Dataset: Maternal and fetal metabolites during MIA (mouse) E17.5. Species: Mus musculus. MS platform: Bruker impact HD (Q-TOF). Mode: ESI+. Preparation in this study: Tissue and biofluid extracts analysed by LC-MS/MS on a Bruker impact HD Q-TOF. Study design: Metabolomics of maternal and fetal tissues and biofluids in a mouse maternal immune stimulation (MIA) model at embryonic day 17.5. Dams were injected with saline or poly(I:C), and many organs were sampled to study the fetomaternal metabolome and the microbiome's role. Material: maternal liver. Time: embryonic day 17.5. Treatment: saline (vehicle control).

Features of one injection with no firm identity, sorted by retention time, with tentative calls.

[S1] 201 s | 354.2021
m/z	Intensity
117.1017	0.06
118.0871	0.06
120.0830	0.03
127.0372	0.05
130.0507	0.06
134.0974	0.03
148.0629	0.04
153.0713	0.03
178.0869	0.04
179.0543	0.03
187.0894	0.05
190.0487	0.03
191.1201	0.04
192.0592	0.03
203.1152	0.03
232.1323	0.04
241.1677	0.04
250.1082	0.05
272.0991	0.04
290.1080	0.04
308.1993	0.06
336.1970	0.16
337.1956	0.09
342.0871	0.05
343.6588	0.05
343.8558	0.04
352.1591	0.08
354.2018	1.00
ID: Small ions: 134.0974 C9H12N+, 130.0507 C5H8NO3+, 118.0871 C5H12NO2+, 117.1017 C5H13N2O+. No confident formula. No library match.

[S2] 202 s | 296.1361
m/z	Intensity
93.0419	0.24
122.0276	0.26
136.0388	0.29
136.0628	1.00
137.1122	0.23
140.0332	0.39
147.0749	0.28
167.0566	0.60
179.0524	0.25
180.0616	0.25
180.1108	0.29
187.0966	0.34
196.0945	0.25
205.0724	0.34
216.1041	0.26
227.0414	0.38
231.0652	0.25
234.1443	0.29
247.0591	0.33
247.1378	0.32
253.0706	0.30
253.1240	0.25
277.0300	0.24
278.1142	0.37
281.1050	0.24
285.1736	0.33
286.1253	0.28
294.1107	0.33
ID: Losses from the precursor: C3H9NO2 to 205.0724. No confident formula. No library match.

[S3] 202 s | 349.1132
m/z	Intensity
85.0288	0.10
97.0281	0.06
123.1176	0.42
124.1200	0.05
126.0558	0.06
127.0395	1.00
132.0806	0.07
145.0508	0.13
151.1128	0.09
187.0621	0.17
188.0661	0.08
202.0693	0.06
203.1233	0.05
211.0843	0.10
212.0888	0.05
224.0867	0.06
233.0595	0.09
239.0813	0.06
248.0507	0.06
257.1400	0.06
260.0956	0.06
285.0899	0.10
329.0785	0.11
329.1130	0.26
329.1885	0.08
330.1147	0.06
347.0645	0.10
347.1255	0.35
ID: Ion formula probably C14H21O10+. Confidence 0.59.
Peak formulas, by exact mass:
85.0288 C4H5O2+
97.0281 C5H5O2+
123.1176 C9H15+
127.0395 C6H7O3+
151.1128 C10H15O+

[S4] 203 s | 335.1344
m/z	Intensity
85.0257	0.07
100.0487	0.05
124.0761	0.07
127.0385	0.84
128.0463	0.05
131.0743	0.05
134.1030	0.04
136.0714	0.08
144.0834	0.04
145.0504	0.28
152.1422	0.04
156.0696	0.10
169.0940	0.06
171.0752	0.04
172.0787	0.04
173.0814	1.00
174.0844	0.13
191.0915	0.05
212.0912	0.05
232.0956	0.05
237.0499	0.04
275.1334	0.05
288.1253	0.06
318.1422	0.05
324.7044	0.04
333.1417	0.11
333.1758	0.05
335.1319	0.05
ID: Ion formula probably C14H23O9+. Confidence 0.59.
Peak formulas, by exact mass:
127.0385 C6H7O3+
145.0504 C6H9O4+
173.0814 C8H13O4+
191.0915 C8H15O5+
335.1319 C14H23O9+ precursor

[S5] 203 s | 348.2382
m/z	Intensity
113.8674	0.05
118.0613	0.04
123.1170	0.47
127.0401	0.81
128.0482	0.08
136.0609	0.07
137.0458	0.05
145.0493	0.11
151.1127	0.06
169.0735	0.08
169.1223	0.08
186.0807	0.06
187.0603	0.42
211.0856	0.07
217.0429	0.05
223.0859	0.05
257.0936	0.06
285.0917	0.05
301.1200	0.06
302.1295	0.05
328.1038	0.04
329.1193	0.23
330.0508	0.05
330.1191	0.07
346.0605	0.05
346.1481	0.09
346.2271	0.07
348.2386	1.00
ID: Small ions: 151.1127 C10H15O+, 127.0401 C6H7O3+, 123.1170 C9H15+. No confident formula. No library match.

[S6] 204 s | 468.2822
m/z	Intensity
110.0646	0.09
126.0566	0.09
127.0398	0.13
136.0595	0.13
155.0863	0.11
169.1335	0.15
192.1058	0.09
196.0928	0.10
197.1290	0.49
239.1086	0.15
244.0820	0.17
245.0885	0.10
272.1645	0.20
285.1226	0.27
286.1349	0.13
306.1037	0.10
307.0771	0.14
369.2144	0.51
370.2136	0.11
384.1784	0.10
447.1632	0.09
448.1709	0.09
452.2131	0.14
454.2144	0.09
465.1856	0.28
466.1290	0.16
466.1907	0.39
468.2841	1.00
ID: Small ions: 155.0863 C12H11+, 127.0398 C6H7O3+. No confident formula. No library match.

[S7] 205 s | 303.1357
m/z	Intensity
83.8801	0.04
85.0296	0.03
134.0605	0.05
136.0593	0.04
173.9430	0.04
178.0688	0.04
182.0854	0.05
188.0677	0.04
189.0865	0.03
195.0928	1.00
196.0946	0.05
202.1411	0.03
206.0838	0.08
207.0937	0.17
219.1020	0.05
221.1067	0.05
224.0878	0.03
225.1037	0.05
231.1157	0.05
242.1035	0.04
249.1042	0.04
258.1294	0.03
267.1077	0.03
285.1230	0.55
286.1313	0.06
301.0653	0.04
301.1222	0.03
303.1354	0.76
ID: [M+H]+ of C16H18N2O4; best candidate, uncertain: Aspergillspin B, OCC(O)C(O)CC(O)c1nccc2c1[nH]c1ccccc12. Class: Harmala alkaloids. Confidence 0.59.
Ranked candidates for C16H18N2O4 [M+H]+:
Aspergillspin B, OCC(O)C(O)CC(O)c1nccc2c1[nH]c1ccccc12 (0.59)
something else (0.41)
Peak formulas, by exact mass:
134.0605 C8H8NO+
195.0928 C13H11N2+
219.1020 C13H15O3+
221.1067 C15H13N2+
225.1037 C14H13N2O+
285.1230 C16H17N2O3+
303.1354 C16H19N2O4+ precursor

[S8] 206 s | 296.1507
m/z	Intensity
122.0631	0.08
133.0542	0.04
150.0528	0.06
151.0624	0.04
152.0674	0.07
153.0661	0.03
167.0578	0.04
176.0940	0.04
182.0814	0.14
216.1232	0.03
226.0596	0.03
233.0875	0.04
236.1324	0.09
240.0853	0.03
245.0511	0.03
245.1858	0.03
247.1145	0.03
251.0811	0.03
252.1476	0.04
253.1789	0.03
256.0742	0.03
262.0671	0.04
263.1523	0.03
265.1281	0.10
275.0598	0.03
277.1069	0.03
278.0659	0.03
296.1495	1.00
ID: Ion formula probably C15H22NO5+.

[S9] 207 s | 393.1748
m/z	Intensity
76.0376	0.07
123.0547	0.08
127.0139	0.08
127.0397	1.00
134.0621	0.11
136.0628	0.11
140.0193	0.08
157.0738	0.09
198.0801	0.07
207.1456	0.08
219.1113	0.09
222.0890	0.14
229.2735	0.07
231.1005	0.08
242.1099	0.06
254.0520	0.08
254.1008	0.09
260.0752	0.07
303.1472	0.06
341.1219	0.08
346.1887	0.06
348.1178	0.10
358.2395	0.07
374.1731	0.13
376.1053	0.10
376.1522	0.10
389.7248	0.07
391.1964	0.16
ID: Small ions: 127.0397 C6H7O3+. No confident formula. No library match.

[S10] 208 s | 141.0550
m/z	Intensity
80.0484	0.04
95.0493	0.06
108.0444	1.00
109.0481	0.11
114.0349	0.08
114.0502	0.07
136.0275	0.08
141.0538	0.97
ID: Ion formula probably C7H9O3+.

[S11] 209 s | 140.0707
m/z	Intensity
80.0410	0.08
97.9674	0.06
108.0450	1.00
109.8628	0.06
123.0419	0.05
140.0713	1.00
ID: Likely formula C7H9NO2 ([M+H]+, ion C7H10NO2+). Confidence 0.90.
Peak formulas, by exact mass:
108.0450 C6H6NO+
140.0713 C7H10NO2+ precursor

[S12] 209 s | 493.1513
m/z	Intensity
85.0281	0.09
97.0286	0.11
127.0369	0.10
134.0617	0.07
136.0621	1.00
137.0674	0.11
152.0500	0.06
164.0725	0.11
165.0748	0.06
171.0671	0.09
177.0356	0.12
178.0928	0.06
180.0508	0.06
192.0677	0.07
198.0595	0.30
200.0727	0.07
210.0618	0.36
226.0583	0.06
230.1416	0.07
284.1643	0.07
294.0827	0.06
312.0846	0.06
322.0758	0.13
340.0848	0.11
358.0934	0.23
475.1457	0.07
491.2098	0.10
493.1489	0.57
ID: Small ions: 97.0286 C5H5O2+, 85.0281 C4H5O2+. No confident formula. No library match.

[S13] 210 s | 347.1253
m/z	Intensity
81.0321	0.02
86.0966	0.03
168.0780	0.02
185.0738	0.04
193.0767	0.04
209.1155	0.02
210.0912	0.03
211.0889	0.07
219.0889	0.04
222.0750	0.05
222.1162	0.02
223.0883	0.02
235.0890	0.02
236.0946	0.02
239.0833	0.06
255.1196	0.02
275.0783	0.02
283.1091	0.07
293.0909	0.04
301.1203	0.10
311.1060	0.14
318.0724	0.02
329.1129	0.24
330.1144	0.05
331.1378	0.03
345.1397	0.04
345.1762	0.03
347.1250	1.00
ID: Ion formula probably C17H19N2O6+. Confidence 0.86.
Ranked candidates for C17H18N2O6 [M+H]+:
Nifedipine, COC(=O)C1=C(C)NC(C)=C(C(=O)OC)C1c1ccccc1[N+](=O)[O-] (0.35)
something else (0.65)
Peak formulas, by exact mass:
86.0966 C5H12N+
193.0767 C13H9N2+
210.0912 C14H12NO+
219.0889 C12H13NO3+•
222.1162 C15H14N2+•
275.0783 C14H13NO5+•
283.1091 C16H15N2O3+
293.0909 C14H15NO6+•
301.1203 C16H17N2O4+
329.1129 C17H17N2O5+
347.1250 C17H19N2O6+ precursor

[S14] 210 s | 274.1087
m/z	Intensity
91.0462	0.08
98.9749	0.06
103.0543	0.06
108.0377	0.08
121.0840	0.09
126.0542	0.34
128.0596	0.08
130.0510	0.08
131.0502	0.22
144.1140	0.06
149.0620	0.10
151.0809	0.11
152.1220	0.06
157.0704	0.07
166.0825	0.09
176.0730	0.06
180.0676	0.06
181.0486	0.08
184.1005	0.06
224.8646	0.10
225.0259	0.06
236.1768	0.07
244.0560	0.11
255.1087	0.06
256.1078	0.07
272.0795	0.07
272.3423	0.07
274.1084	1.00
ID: Small ions: 103.0543 C8H7+. No confident formula. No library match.

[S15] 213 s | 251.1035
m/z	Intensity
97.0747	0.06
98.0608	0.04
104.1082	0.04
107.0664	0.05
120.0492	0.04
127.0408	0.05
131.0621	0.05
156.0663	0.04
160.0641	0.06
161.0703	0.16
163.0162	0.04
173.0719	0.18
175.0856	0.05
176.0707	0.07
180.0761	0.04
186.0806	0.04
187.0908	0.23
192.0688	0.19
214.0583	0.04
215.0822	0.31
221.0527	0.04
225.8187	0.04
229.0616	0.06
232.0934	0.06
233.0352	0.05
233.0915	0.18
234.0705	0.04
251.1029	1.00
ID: Likely formula C12H14N2O4 ([M+H]+, ion C12H15N2O4+).

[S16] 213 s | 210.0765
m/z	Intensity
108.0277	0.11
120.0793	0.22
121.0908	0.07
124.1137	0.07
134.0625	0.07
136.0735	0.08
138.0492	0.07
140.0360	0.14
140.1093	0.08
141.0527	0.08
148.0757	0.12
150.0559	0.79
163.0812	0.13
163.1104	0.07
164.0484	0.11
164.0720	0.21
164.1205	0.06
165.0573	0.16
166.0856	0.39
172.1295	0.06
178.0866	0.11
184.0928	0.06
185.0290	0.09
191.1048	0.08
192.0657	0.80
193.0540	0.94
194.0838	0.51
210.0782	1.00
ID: Losses from the precursor: H2O to 192.0657, CO2 to 166.0856, C2H4O2 to 150.0559. No confident formula. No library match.

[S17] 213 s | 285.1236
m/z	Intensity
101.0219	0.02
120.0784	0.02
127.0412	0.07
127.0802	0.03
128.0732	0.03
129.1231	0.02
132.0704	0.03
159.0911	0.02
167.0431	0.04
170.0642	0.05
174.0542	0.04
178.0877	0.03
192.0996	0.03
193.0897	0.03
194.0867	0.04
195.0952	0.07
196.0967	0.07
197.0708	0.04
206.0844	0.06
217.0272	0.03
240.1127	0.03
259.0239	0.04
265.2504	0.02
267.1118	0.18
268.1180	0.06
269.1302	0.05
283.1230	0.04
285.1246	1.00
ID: Likely formula C16H16N2O3 ([M+H]+, ion C16H17N2O3+).

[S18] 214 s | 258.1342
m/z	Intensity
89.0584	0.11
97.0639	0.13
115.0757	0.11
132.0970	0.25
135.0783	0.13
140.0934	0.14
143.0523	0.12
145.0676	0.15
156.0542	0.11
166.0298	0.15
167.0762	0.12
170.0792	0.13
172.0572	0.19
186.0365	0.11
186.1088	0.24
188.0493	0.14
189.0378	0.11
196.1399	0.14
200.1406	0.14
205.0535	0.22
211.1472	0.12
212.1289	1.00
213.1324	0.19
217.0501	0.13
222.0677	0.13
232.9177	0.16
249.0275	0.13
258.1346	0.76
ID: Ion formula probably C12H20NO5+. Much of the strong signal is not assigned to this ion.

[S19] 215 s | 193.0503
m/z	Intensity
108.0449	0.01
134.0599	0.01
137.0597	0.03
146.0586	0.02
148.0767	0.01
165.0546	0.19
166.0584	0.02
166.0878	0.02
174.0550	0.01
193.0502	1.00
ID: Ion formula probably C10H9O4+. Confidence 0.71.
Peak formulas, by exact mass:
137.0597 C8H9O2+
165.0546 C9H9O3+
193.0502 C10H9O4+ precursor
